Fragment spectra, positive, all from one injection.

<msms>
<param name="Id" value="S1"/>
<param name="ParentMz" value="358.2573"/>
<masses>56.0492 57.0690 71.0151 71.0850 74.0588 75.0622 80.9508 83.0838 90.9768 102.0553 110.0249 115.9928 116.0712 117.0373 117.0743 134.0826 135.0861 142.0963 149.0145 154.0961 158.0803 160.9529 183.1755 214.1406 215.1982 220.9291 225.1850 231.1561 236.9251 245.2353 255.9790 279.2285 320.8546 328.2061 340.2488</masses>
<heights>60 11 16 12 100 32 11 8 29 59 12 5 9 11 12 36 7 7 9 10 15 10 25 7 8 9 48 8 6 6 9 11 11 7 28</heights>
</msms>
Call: Best ion formula, uncertain: C19H36NO5+. Retention 15.8 min.

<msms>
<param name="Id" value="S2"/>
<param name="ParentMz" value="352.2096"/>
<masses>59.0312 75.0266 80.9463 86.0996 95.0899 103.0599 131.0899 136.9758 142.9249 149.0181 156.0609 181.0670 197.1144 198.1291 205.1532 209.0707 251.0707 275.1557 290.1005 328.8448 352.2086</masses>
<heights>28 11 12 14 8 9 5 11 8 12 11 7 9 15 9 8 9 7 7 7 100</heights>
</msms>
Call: Ion formula C17H31NNaO5+; adduct and structure open. Another ion of the same compound would help confirm this. Retention 14.3 min.

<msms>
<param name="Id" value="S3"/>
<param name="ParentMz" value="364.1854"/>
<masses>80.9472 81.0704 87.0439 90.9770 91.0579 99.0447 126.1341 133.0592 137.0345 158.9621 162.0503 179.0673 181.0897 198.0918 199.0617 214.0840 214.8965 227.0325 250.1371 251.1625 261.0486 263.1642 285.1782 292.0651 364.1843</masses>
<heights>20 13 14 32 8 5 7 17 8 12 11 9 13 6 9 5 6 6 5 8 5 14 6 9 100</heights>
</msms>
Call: Low-mass fragments fit 99.0447 C5H7O2+, 87.0439 C4H7O2+, 81.0704 C6H9+. Retention 15.5 min.

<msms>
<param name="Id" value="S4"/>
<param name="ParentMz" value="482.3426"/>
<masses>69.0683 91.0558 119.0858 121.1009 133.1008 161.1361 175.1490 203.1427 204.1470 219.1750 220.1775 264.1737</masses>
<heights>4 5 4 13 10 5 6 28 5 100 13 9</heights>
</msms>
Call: Low-mass fragments fit 133.1008 C10H13+, 121.1009 C9H13+. Retention 15.8 min.

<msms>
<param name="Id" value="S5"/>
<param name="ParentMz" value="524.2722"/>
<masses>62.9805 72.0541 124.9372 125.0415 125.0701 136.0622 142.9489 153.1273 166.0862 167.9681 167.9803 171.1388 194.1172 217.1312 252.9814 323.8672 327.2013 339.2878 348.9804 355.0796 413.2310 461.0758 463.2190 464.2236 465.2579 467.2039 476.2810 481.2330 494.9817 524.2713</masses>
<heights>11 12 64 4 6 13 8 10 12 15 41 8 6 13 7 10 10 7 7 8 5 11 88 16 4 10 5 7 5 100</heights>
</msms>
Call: Low-mass fragments fit 171.1388 C10H19O2+, 136.0622 C5H6N5+. Retention 17.1 min.

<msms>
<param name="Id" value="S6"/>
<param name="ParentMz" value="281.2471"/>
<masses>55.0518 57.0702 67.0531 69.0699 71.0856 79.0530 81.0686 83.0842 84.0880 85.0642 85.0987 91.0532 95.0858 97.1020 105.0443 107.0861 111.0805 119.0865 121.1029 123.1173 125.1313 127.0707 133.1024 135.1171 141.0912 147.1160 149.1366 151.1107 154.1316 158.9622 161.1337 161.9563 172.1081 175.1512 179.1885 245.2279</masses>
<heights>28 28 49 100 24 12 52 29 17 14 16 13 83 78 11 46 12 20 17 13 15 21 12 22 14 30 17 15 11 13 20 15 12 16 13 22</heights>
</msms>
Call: Ion formula C18H33O2+; adduct and structure open. Retention 16.5 min.

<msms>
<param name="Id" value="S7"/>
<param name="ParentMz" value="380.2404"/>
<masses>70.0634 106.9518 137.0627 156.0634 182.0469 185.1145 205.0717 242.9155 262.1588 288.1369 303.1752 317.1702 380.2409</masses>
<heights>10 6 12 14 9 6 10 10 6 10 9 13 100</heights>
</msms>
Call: Ion formula C19H35NNaO5+; adduct and structure open. Another ion of the same compound would help confirm this. Retention 15.8 min.

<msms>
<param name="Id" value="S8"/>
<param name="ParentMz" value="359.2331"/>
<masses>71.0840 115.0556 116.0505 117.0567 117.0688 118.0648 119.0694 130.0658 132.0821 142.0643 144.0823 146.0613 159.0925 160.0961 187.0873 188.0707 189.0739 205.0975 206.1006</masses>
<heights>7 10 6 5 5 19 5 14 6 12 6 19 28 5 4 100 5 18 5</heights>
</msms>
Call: [M+H]+ of C21H30N2O3, probably C10:0 N-Acyl Tryptophan, CCCCCCCCCC(=O)NC(Cc1c[nH]c2ccccc12)C(=O)O. Retention 15.1 min.
Fragment ions: 116.0505 = C8H6N+ from *c1c[nH]c2ccccc12 | 118.0648 = C8H8N+ from *c1c[nH]c2ccccc12 | 130.0658 = C9H8N+ indolylmethyl (quinolinium) | 159.0925 = C10H11N2+ tryptophan immonium | 187.0873 = C11H11N2O+ | 188.0707 = C11H10NO2+ from *C(Cc1c[nH]c2ccccc12)C(=O)O | 205.0975 = C11H13N2O2+ from *NC(Cc1c[nH]c2ccccc12)C(=O)O
Candidates for C21H30N2O3 [M+H]+, with the chance of each: C10:0 N-Acyl Tryptophan, CCCCCCCCCC(=O)NC(Cc1c[nH]c2ccccc12)C(=O)O (0.87) | something else (0.13)

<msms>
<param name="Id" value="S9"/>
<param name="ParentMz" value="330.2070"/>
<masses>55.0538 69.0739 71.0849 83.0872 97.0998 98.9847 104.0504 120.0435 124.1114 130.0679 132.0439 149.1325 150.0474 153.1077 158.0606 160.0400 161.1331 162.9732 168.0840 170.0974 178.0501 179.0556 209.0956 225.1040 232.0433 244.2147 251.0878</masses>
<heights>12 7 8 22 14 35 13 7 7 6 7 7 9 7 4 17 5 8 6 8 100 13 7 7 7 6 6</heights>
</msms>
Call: Best ion formula, uncertain: C20H28NO3+. This scan alone may not settle the call. Retention 15.9 min.
Fragment ions: 55.0538 = C4H7+ | 71.0849 = C5H11+ | 104.0504 = C7H6N+ | 124.1114 = C8H14N+ | 132.0439 = C8H6NO+ | 149.1325 = C11H17+ | 158.0606 = C10H8NO+ | 160.0400 = C9H6NO2+ | 161.1331 = C12H17+ | 170.0974 = C12H12N+ | 178.0501 = C9H8NO3+

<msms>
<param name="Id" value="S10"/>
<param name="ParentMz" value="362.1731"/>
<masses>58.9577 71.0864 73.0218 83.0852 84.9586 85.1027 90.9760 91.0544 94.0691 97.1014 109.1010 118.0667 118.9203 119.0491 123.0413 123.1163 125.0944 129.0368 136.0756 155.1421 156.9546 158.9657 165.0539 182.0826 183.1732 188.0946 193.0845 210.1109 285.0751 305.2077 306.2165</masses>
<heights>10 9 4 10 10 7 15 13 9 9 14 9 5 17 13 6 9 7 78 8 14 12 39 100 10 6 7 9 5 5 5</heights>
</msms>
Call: Low-mass fragments fit 123.1163 C9H15+, 109.1010 C8H13+, 97.1014 C7H13+, 91.0544 C7H7+, 83.0852 C6H11+. Retention 15.3 min.

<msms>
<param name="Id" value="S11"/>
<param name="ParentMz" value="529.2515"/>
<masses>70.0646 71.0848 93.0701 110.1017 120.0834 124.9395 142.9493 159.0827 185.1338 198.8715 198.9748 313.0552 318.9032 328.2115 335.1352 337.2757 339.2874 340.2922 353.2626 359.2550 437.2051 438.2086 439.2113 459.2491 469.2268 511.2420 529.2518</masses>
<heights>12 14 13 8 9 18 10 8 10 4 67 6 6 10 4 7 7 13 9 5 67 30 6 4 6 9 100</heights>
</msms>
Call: Neutral losses: H2O to 511.2420. Low-mass fragments fit 93.0701 C7H9+, 70.0646 C4H8N+. Commonly read as 70.0646 (proline immonium), though other structures fit. Retention 18.8 min.

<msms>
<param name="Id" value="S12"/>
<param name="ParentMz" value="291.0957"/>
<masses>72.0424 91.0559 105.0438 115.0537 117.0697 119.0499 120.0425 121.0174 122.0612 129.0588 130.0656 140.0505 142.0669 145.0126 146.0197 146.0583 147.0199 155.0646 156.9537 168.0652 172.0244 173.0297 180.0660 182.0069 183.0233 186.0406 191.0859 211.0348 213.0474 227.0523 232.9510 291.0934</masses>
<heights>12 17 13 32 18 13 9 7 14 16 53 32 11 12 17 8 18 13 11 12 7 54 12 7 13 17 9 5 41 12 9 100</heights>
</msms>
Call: Low-mass fragments fit 130.0656 C9H8N+, 117.0697 C9H9+. Commonly read as 130.0656 (indole methylene), though other structures fit. Retention 14.8 min.

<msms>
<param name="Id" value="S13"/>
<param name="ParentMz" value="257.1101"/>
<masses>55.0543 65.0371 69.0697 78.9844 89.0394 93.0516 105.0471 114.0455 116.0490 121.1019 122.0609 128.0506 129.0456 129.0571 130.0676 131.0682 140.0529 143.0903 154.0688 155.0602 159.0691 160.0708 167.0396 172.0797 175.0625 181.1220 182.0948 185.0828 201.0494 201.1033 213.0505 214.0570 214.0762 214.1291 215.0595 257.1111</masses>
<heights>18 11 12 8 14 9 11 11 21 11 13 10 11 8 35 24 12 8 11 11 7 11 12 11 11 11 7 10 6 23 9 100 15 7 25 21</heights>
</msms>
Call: Best ion formula, uncertain: C15H17N2S+. Retention 14.8 min.

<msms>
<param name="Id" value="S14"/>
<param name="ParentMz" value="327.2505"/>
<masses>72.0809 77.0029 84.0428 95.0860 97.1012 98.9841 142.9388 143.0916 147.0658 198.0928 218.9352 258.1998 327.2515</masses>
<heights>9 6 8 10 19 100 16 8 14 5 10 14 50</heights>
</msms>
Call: Formula candidates: C17H36NaO4+ (52% of fragment height). Low-mass fragments fit 97.1012 C7H13+, 95.0860 C7H11+, 72.0809 C4H10N+. Retention 16.9 min.

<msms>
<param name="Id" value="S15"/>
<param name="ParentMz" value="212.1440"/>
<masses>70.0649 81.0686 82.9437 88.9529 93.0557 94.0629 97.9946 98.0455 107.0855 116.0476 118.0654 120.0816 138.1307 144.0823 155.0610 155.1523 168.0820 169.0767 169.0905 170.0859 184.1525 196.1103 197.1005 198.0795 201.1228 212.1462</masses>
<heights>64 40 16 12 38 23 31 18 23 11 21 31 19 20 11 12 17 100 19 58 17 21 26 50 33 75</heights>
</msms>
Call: Neutral losses: C5H8 to 144.0823. Low-mass fragments fit 120.0816 C8H10N+, 118.0654 C8H8N+, 107.0855 C8H11+. Commonly read as 120.0816 (phenylalanine immonium), though other structures fit. Retention 16.8 min.

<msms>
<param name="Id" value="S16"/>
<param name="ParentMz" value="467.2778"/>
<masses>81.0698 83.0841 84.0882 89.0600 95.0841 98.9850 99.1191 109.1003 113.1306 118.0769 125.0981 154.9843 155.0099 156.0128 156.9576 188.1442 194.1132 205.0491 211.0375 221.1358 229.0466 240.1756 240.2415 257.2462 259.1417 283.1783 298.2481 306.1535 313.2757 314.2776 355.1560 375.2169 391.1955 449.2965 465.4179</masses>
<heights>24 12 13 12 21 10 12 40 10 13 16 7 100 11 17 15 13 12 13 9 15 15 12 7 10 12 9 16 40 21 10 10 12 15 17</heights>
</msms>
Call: Best ion formula, uncertain: C22H44O8P+. This scan alone may not settle the call. Retention 18.8 min.

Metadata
Sample origin: Pseudomonas aeruginosa
Mass spectrometer: timsTOF Pro
Preparation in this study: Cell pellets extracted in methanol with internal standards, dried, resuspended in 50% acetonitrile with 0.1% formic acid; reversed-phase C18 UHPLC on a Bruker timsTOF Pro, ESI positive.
Sample: time: grown to OD600 about 2; extract: methanol; medium: LB medium; method: reversed-phase C18 LC-MS, ESI positive, timsTOF Pro; strain: isolate ZG302383; material: bacterial cell pellet
Data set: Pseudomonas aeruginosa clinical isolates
